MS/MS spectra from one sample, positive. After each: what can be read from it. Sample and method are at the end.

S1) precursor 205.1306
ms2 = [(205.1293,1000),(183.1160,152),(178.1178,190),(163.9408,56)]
Composition C10H18N2NaO+; not identified further. Another ion of the same compound would help confirm this. It comes off at 2.3 min.

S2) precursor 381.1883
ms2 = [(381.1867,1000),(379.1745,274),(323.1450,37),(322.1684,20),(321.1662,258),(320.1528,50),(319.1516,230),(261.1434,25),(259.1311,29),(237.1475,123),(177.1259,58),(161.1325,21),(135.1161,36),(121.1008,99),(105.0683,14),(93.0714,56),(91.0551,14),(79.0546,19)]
C18H30NaO7+; most likely C18H30O7 as [M+Na]+. No structure assigned. (p = 0.97). It comes off at 3.1 min.
Annotated peaks: 79.0546: C6H7+; 121.1008: C9H13+; 135.1161: C10H15+; 161.1325: C12H17+; 237.1475: C14H21O3+; 321.1662: C16H26NaO5+; 323.1450: C15H24NaO6+; 381.1867: C18H30NaO7+ (precursor)
Possible structures for C18H30O7 [M+Na]+ (probability): 2-[6-(2,4-diacetyloxybutyl)-3-methyloxan-2-yl]ethyl acetate, CC(=O)OCCC(CC1CCC(C)C(CCOC(C)=O)O1)OC(C)=O (16%); none of these (84%)

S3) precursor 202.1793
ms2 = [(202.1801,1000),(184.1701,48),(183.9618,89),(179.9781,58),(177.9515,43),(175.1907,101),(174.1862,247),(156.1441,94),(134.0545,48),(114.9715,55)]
Ion formula probably C11H24NO2+. It comes off at 3.1 min.

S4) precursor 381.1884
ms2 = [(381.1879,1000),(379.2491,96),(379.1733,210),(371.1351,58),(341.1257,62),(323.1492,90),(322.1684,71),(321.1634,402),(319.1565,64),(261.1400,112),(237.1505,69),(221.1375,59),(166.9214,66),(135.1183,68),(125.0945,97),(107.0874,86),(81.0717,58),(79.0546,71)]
Ion formula probably C18H30NaO7+. It comes off at 3.1 min.

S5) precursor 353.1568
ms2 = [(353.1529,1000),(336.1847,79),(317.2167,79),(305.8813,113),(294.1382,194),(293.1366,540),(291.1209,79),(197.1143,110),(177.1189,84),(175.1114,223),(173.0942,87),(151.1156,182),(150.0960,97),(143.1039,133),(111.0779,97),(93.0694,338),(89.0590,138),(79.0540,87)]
Neutral losses: C2H4O2 to 293.1366, C6H12O6 to 173.0942. It comes off at 2.9 min.

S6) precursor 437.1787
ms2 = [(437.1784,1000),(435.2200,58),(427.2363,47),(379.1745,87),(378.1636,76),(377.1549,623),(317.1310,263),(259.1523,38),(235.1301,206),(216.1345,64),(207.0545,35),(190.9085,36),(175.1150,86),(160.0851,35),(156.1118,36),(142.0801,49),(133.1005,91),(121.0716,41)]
Ion formula probably C20H30NaO9+. (p = 0.82). It comes off at 2.9 min.
Annotated peaks: 133.1005: C10H13+; 235.1301: C12H20NaO3+; 377.1549: C18H26NaO7+; 378.1636: C18H27NaO7+•; 379.1745: C20H27O7+; 437.1784: C20H30NaO9+ (precursor)

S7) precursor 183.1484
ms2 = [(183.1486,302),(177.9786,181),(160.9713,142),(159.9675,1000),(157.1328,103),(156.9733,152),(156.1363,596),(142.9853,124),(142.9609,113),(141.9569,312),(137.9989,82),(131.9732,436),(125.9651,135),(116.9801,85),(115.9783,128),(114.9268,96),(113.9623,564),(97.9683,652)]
Ion formula probably C10H19N2O+. A better scan would help confirm this. Some main peaks are unassigned, so the spectrum may be mixed. It comes off at 2.3 min.

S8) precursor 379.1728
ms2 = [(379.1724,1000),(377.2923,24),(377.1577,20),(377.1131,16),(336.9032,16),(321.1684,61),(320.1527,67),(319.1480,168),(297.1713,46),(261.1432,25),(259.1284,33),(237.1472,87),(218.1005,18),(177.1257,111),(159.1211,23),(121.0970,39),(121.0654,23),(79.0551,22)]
Ion formula probably C18H28NaO7+. It comes off at 3.0 min.

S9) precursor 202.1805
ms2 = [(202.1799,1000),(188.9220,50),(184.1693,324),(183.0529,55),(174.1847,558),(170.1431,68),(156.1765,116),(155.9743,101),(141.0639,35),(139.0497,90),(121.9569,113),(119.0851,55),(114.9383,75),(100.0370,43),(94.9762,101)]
C11H24NO2+; most likely C11H23NO2 as [M+H]+. No structure assigned. (p = 0.87). It comes off at 3.1 min.
Annotated peaks: 174.1847: C10H24NO+; 184.1693: C11H22NO+; 202.1799: C11H24NO2+ (precursor)
Possible structures for C11H23NO2 [M+H]+ (probability): 11-aminoundecanoicacid, NCCCCCCCCCCC(=O)O (13%); none of these (87%)

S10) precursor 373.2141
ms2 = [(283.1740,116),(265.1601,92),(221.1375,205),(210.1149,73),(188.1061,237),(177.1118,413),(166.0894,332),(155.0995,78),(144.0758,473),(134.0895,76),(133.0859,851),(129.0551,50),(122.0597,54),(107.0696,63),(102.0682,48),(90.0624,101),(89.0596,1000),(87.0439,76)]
Probably not a sample metabolite as such: magnesium adduct ion, MgC11H33N4O8+. (p = 0.58). It comes off at 2.4 min.

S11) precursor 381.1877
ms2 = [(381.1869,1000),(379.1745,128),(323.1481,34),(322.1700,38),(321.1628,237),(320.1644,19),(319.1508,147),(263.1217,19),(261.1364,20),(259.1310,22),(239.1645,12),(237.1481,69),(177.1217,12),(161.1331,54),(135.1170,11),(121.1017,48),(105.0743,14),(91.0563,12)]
Ion formula probably C18H30NaO7+. A better scan would help confirm this. It comes off at 3.1 min.

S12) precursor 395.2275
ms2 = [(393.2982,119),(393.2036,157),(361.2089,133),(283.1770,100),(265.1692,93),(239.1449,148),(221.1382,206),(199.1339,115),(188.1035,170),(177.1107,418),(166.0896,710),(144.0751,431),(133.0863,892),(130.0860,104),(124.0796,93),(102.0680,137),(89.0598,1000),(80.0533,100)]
Ion formula probably C18H35O9+. A better scan would help confirm this. (p = 0.70). It comes off at 2.4 min.
Annotated peaks: 89.0598: C4H9O2+; 133.0863: C6H13O3+; 177.1107: C8H17O4+; 221.1382: C10H21O5+

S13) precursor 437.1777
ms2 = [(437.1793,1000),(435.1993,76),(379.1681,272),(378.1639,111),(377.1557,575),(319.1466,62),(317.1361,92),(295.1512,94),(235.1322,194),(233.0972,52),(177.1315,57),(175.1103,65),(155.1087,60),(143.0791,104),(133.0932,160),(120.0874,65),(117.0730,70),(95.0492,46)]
Ion formula probably C20H30NaO9+. (p = 0.86). It comes off at 2.9 min.
Annotated peaks: 95.0492: C6H7O+; 235.1322: C14H19O3+; 295.1512: C14H24NaO5+; 377.1557: C18H26NaO7+; 378.1639: C18H27NaO7+•; 437.1793: C20H30NaO9+ (precursor)

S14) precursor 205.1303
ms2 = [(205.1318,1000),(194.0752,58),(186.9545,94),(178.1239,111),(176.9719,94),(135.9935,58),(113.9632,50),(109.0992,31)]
Ion formula probably C10H18N2NaO+. A better scan would help confirm this. It comes off at 2.5 min.

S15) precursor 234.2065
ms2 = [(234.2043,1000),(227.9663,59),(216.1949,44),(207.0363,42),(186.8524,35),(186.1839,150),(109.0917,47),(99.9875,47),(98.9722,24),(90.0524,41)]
Ion formula probably C12H28NO3+. It comes off at 2.7 min.

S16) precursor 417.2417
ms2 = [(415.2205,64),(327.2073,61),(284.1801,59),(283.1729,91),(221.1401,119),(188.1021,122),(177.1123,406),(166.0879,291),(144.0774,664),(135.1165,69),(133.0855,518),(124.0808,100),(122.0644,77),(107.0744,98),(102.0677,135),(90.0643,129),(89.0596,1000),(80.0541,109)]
Not annotated. It comes off at 2.4 min.

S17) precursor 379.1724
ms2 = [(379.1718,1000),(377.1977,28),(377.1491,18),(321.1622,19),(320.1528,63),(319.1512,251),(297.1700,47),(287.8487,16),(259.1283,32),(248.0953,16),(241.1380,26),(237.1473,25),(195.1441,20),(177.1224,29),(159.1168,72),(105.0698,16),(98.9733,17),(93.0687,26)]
Ion formula probably C18H28NaO7+. (p = 0.86). It comes off at 3.0 min.
Annotated peaks: 93.0687: C7H9+; 105.0698: C8H9+; 159.1168: C12H15+; 237.1473: C14H21O3+; 259.1283: C14H20NaO3+; 297.1700: C16H25O5+; 319.1512: C16H24NaO5+; 379.1718: C18H28NaO7+ (precursor)

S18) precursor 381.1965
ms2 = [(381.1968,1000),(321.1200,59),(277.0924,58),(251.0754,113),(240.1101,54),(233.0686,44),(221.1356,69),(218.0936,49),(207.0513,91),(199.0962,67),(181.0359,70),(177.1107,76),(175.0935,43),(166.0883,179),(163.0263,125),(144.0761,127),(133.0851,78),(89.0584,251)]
No annotation. It comes off at 2.3 min.

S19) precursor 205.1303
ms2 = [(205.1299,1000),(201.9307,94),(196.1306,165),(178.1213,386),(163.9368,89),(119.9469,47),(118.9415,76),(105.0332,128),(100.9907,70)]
Composition C10H18N2NaO+; not identified further. Another ion of the same compound would help confirm this. It comes off at 2.5 min.

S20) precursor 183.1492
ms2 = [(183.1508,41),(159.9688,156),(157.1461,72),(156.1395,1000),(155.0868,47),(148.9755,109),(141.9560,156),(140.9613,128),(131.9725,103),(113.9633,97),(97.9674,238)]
Composition C10H19N2O+; not identified further. A better scan would help confirm this. It comes off at 2.9 min.

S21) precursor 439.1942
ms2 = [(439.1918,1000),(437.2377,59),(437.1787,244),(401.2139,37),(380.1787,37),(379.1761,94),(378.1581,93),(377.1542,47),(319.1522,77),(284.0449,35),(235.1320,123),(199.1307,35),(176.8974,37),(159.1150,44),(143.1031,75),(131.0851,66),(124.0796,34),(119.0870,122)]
Ion formula probably C20H32NaO9+. A better scan would help confirm this. It comes off at 2.9 min.

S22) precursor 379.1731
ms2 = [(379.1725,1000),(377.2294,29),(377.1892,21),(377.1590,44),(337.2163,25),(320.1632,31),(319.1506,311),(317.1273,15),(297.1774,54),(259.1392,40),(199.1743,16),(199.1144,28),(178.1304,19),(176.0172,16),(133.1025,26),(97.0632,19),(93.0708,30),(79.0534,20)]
Ion formula probably C18H28NaO7+. (p = 0.59). It comes off at 3.0 min.
Annotated peaks: 79.0534: C6H7+; 319.1506: C16H24NaO5+; 379.1725: C18H28NaO7+ (precursor)

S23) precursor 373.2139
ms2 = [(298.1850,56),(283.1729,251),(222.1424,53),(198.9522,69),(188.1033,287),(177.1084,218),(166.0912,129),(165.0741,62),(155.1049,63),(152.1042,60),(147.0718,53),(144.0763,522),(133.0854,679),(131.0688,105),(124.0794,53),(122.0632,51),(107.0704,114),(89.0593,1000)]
Probably not a sample metabolite as such: magnesium adduct ion, MgC11H33N4O8+. (p = 0.58). It comes off at 2.4 min.

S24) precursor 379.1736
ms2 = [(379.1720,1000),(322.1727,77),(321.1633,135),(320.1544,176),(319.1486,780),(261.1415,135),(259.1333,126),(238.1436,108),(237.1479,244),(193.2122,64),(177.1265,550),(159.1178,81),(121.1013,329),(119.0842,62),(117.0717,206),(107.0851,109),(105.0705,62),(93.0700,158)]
C18H28NaO7+; most likely C18H28O7 as [M+Na]+. No structure assigned. It comes off at 3.1 min.

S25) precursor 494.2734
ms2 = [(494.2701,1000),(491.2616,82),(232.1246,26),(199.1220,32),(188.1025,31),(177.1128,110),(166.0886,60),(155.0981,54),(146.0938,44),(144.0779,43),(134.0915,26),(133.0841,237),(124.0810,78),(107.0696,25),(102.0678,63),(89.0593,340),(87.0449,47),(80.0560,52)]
Unknown. It comes off at 2.5 min.

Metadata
Source: Homo sapiens
Acquired on: maXis
Study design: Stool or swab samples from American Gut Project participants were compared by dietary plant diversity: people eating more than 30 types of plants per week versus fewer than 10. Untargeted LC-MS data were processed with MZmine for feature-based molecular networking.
Method: maXis QTOF LC-MS
Project: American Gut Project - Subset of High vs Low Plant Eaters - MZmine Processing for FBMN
Tags: Metabolomics, Feature Based Molecular Networking
MassIVE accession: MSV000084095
